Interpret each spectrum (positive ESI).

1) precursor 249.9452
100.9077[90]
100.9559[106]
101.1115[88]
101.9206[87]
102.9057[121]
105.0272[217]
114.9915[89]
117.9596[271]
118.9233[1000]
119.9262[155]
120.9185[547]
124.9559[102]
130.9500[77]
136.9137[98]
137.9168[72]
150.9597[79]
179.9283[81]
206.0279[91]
Likely inorganic or metal-containing ion. Eluted at 23.2 min.

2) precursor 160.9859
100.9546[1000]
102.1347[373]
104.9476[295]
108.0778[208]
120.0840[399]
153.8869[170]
Likely inorganic or metal-containing ion. A better scan would help confirm this. Eluted at 22.5 min.

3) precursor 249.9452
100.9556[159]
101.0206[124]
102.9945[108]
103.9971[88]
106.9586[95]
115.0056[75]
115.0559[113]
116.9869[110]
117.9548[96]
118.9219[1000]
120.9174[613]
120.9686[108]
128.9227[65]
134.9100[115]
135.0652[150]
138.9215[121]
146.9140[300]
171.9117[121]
Likely inorganic or metal-containing ion. Eluted at 23.6 min.

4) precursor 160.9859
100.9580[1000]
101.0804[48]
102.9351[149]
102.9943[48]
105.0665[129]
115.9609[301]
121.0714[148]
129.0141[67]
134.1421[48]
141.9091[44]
Likely inorganic or metal-containing ion. A better scan would help confirm this. Eluted at 23.5 min.

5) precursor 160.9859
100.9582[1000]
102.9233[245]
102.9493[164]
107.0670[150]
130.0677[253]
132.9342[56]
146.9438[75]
Likely inorganic or metal-containing ion. Eluted at 24.3 min.

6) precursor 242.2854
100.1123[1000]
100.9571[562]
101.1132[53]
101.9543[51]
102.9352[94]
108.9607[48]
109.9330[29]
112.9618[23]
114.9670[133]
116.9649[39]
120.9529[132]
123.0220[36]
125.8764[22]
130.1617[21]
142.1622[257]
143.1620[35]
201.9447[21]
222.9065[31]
Likely Tetrabutylammonium, CCCC[N+](CCCC)(CCCC)CCCC or a close isomer (C16H36N, [M]+). Much of the strong signal is not assigned to this ion. Eluted at 23.5 min.

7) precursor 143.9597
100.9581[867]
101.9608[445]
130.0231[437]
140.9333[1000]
Likely inorganic or metal-containing ion. Eluted at 23.8 min.

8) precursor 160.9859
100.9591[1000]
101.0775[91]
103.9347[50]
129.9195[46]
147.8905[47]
Likely inorganic or metal-containing ion. Eluted at 22.9 min.

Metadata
MS platform: 6530 QTOF/MS
Sample metadata: run type: blank
Project: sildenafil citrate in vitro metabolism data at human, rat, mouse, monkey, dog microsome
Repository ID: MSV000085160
